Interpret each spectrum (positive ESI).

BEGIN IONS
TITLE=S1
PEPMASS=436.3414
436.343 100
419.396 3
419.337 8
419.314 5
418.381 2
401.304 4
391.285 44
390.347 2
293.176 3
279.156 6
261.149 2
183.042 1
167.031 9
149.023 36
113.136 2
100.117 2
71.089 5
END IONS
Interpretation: The ion is C26H46NO4+. This scan alone may not settle the call. Confidence 0.94. Eluted at 3.9 min.
Assigned peaks: 149.023 C8H5O3+; 293.176 C17H25O4+; 391.285 C24H39O4+ loss of C2H7N; 401.304 C26H41O3+ loss of H2O + NH3; 419.314 C26H43O4+ loss of NH3; 436.343 C26H46NO4+ precursor

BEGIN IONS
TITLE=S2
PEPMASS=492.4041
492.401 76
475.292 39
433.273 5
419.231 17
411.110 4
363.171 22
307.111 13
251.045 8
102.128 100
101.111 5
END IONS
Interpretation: Tentative composition C30H54NO4+. This scan alone may not settle the call. Confidence 0.76. Eluted at 3.9 min.

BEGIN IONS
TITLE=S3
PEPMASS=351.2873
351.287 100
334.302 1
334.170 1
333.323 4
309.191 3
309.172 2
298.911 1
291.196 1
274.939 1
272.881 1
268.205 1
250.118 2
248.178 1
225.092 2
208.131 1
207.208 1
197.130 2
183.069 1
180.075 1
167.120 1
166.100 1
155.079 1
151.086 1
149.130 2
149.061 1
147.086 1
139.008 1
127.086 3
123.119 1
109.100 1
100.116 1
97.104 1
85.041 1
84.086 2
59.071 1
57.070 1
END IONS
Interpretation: Tentative composition C20H40NaO3+. Another ion of the same compound would help confirm this. Eluted at 3.9 min.

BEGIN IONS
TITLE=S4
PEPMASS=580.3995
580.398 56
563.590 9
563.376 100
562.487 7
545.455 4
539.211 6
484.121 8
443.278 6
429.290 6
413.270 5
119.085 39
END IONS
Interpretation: Ranked ion formulas (unconfirmed): C36H54NO5+ 0.76. The first would be C36H50O5 as [M+NH4]+. Under C36H54NO5+: peaks explained: 563.376 C36H51O5+, 443.278 C27H39O5+, 413.270 C26H37O4+, 119.085 C9H11+. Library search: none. Eluted at 3.9 min.

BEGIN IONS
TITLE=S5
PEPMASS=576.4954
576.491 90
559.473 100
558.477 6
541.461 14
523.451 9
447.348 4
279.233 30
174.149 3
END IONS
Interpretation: Ranked ion formulas (unconfirmed): C36H66NO4+ 0.73; C34H67NNaO4+ 0.10. The first would be C36H62O4 as [M+NH4]+. Under C36H66NO4+: main product ions: 559.473 C36H63O4+, 541.461 C36H61O3+, 523.451 C36H59O2+, 279.233 C18H31O2+. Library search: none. Eluted at 4.0 min.

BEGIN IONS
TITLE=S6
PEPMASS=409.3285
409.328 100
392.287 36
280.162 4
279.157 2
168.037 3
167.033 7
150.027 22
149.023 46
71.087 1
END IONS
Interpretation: The ion is C23H46NaO4+. Another ion of the same compound would help confirm this. Eluted at 4.0 min.

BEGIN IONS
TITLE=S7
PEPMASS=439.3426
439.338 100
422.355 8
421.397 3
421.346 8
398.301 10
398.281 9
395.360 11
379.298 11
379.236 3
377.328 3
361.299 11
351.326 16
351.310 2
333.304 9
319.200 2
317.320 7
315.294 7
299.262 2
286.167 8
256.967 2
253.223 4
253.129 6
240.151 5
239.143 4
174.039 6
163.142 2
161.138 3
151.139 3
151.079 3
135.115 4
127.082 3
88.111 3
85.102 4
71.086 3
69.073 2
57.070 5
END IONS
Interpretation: By mass alone: 88.111 C5H14N+, 85.102 C6H13+, 71.086 C5H11+, 57.070 C4H9+. No formula scored well. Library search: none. Eluted at 4.0 min.

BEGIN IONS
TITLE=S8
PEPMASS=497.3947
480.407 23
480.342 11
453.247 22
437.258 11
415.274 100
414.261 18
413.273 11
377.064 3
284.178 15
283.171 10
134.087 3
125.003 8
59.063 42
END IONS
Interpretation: Tentative composition C28H53N2O5+. Another ion of the same compound would help confirm this. Eluted at 4.0 min.

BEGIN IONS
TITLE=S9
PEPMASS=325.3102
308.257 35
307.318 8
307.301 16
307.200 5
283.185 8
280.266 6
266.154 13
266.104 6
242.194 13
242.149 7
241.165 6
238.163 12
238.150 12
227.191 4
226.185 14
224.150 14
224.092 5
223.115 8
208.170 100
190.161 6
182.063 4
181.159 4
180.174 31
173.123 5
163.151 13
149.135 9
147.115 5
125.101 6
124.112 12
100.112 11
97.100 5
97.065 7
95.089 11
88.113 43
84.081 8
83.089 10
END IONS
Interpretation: The ion is C21H41O2+. Another ion of the same compound would help confirm this. Eluted at 4.0 min.

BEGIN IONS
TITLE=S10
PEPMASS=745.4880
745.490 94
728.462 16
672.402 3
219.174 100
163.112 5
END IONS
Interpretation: [M+NH4]+ of C44H61N3O6; best candidate, uncertain: CC(C)(C)c1cc(Cn2c(=O)n(Cc3cc(C(C)(C)C)c(O)c(C(C)(C)C)c3)c(=O)n(Cc3cc(C(C)(C)C)c(O)c(C(C)(C)C)c3)c2=O)ccc1O. Class: Benzene and substituted derivatives. Confidence 0.67. Eluted at 4.1 min.
Chance of each structure for C44H61N3O6 [M+NH4]+: 0.67 CC(C)(C)c1cc(Cn2c(=O)n(Cc3cc(C(C)(C)C)c(O)c(C(C)(C)C)c3)c(=O)n(Cc3cc(C(C)(C)C)c(O)c(C(C)(C)C)c3)c2=O)ccc1O; 0.33 none of these
Assigned peaks: 163.112 C11H15O+; 219.174 C15H23O+; 728.462 C44H62N3O6+ loss of NH3; 745.490 C44H65N4O6+ precursor

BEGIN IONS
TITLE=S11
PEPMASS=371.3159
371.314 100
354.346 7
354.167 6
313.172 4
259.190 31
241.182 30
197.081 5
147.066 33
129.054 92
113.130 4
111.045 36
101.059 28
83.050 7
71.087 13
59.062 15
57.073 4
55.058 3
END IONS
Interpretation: Tentative composition C22H43O4+. This scan alone may not settle the call. Confidence 0.66. Eluted at 4.2 min.
Assigned peaks: 83.050 C5H7O+; 101.059 C5H9O2+; 111.045 C6H7O2+; 129.054 C6H9O3+; 259.190 C14H27O4+; 371.314 C22H43O4+ precursor

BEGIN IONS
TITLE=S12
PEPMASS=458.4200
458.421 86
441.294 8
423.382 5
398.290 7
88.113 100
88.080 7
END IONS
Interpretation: Ranked ion formulas (unconfirmed): C27H56NO4+ 0.65. Under C27H56NO4+: fragment formulas: 423.382 C27H51O3+, 88.113 C5H14N+. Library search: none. Eluted at 4.2 min.

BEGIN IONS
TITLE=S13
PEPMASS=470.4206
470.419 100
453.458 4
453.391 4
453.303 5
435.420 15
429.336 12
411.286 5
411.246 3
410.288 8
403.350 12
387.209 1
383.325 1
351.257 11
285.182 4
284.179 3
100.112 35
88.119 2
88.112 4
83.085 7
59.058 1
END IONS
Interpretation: Tentative composition C28H56NO4+. Eluted at 4.2 min.

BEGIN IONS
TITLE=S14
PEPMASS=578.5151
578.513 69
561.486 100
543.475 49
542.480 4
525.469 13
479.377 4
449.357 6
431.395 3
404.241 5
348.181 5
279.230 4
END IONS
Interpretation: Likely formula C36H64O4 ([M+NH4]+, ion C36H68NO4+). Class: Fatty Acyls. Confidence 0.86. Eluted at 4.2 min.
Chance of each structure for C36H64O4 [M+NH4]+: 0.30 CCCCCCC1C=CC(CCCCCCCC(=O)O)C(C=CCCCCCCCC(=O)O)C1CCCCCC; 0.13 CCCCCC=CCC1C(CCCCCC)C=CC(CCCCCCCC(=O)O)C1CCCCCCCC(=O)O; 0.09 CCCCCC1C=CC(CCCCCCCCC(=O)O)C(C=CCCCCCCCCC(=O)O)C1CCCCC; 0.48 none of these
Assigned peaks: 525.469 C36H61O2+ loss of 2 H2O + NH3; 543.475 C36H63O3+ loss of H2O + NH3; 561.486 C36H65O4+ loss of NH3; 578.513 C36H68NO4+ precursor

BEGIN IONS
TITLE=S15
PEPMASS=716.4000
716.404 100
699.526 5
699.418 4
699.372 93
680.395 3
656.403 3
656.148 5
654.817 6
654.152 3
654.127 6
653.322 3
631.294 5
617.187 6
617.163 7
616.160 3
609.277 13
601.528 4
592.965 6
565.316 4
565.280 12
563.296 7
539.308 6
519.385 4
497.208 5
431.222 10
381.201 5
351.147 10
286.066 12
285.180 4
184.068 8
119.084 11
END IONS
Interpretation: Losses from the precursor: NH3 to 699.372. No formula scored well. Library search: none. Eluted at 4.2 min.

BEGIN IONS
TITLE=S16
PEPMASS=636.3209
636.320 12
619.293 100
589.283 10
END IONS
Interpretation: Losses from the precursor: NH3 to 619.293. Ranked ion formulas (unconfirmed): C38H46F3NO2P+ 0.11. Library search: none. Eluted at 4.3 min.

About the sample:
Sample origin: Homo sapiens
Clinical group: Sudden Infant Death Syndrome
Method: positive mode
Material: postmortem serum
Study: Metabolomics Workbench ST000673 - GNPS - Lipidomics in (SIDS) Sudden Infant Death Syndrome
